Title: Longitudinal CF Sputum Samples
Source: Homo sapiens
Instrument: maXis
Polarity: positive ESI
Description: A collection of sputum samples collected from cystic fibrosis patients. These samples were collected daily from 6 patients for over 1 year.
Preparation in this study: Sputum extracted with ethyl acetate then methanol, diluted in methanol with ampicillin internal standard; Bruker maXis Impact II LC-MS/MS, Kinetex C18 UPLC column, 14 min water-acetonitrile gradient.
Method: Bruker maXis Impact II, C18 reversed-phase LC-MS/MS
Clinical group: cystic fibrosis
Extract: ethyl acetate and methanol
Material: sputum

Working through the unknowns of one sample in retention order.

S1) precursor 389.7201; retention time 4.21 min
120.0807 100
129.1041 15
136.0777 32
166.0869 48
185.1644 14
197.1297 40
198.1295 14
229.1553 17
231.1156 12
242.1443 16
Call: Fragments with one fitting formula: 120.0807 C8H10N+.

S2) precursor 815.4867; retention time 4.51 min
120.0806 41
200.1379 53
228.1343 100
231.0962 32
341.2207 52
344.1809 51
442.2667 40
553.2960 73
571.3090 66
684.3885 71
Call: Ion formula probably C37H67N8O12+. Estimated probability 0.56.
Peak formulas, by exact mass: 120.0806 = C8H10N+; 228.1343 = C10H18N3O3+; 231.0962 = C9H15N2O5+; 341.2207 = C21H29N2O2+; 684.3885 = C31H54N7O10+

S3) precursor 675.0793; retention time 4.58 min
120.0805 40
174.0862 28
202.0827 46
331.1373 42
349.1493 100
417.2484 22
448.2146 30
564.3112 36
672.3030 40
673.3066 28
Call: Fragments with one fitting formula: 174.0862 C6H12N3O3+, 120.0805 C8H10N+.

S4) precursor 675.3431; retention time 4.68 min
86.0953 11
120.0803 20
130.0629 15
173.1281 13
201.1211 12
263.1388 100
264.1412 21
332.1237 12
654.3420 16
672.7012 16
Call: Fragments with one fitting formula: 173.1281 C8H17N2O2+, 120.0803 C8H10N+.

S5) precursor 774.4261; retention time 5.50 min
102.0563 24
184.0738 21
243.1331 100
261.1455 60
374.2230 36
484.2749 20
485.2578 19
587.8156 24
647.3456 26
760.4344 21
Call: Unknown.

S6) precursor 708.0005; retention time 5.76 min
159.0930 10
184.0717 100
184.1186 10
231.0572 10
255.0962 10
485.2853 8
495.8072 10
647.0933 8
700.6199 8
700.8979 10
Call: Unassigned.

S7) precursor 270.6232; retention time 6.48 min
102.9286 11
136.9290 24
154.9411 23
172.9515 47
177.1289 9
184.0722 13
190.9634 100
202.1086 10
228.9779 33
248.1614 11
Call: Reads as inorganic or metal-containing ion. A better scan would help confirm this. Estimated probability 0.78.

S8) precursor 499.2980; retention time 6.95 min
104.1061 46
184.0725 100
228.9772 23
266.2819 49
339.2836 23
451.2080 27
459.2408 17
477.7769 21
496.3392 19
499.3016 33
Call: Fragments with one fitting formula: 104.1061 C5H14NO+.

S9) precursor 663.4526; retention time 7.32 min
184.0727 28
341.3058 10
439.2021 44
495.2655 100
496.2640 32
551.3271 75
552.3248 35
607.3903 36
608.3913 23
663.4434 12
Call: Likely Tris(2,4-di-tert-butylphenyl)phosphate, CC(C)(C)c1ccc(OP(=O)(Oc2ccc(C(C)(C)C)cc2C(C)(C)C)Oc2ccc(C(C)(C)C)cc2C(C)(C)C)c(C(C)(C)C)c1 or a close isomer (C42H63O4P, [M+H]+). Estimated probability 0.71.
Peak formulas, by exact mass: 439.2021 = C26H32O4P+; 495.2655 = C30H40O4P+; 551.3271 = C34H48O4P+; 607.3903 = C38H56O4P+
Chance of each structure for C42H63O4P [M+H]+: Tris(2,4-di-tert-butylphenyl)phosphate, CC(C)(C)c1ccc(OP(=O)(Oc2ccc(C(C)(C)C)cc2C(C)(C)C)Oc2ccc(C(C)(C)C)cc2C(C)(C)C)c(C(C)(C)C)c1 45%; none of these 55%

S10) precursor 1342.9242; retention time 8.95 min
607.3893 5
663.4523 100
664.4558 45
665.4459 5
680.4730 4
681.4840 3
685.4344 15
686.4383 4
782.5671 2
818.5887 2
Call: Ion formula probably C84H130NO8P2+. Another ion of the same compound would help confirm this. Some main peaks are unassigned, so the spectrum may be mixed.

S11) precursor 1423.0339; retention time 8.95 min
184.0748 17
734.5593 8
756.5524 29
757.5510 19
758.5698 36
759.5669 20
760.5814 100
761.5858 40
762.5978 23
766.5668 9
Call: Ion formula probably C77H150NO17P2+. Some main peaks are unassigned, so the spectrum may be mixed.

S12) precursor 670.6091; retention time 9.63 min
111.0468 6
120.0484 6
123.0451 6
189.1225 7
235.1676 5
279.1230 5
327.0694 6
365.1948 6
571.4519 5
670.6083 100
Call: Ion formula C42H81NNaO3+; adduct and structure open. Another ion of the same compound would help confirm this.

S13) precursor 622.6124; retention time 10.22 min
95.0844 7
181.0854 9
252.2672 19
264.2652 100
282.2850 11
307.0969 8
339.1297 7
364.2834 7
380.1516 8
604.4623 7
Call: Ion formula C40H80NO3+; adduct and structure open. Some main peaks are unassigned, so the spectrum may be mixed.

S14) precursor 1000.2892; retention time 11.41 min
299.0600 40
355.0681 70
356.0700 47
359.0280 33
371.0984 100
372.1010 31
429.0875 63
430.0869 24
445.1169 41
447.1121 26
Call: Reads as siloxane background ion. Estimated probability 0.95.

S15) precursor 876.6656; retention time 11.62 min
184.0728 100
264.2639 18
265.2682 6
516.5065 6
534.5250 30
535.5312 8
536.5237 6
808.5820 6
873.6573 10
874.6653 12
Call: A weak lead: PS 42:0, C48H94NO10P, [M+H]+. Estimated probability 0.62.
Peak formulas, by exact mass: 184.0728 = C5H15NO4P+; 534.5250 = C35H68NO2+

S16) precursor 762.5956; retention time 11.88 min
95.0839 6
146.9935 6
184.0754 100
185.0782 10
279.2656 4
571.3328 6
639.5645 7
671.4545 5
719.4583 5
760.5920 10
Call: Probably PC 34:0, C42H84NO8P, as [M+H]+. Estimated probability 0.72.
Peak formulas, by exact mass: 184.0754 = C12H10NO+

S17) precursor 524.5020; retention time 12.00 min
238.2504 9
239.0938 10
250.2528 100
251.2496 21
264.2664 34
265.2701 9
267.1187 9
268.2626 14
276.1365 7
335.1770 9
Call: A weak lead: Cer 33:1;O2, C33H65NO3, [M+H]+. Estimated probability 0.58.
Peak formulas, by exact mass: 250.2528 = C17H32N+; 268.2626 = C17H34NO+

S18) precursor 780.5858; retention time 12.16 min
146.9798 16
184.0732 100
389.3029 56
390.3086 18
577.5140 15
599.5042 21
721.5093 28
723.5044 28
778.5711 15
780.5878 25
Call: Ion formula probably C45H83NO7P+.
Peak formulas, by exact mass: 184.0732 = C5H15NO4P+; 389.3029 = C25H41O3+; 780.5878 = C45H83NO7P+ (precursor)

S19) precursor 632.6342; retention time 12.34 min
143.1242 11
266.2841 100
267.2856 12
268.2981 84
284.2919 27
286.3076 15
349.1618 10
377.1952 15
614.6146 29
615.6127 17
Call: Ion formula probably C42H82NO2+. Estimated probability 0.74.
Peak formulas, by exact mass: 266.2841 = C18H36N+; 268.2981 = C18H38N+

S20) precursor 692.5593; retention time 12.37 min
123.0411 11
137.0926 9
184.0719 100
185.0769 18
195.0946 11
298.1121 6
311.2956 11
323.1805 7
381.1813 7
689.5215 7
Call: Probably PC O-30:0, C38H78NO7P, as [M+H]+. A better scan would help confirm this. Estimated probability 0.74.
Peak formulas, by exact mass: 184.0719 = C5H15NO4P+

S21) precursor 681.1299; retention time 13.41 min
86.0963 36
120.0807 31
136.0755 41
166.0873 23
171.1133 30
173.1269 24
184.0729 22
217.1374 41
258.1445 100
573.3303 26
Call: Fragments with one fitting formula: 136.0755 C8H10NO+, 120.0807 C8H10N+, 86.0963 C5H12N+.

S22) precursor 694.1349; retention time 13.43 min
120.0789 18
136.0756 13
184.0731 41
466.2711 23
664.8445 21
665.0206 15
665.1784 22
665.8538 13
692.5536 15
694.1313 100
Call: Fragments with one fitting formula: 136.0756 C8H10NO+.

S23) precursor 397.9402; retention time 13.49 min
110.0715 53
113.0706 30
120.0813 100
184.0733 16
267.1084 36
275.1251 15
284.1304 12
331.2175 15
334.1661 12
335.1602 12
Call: Fragments with one fitting formula: 113.0706 C5H9N2O+.
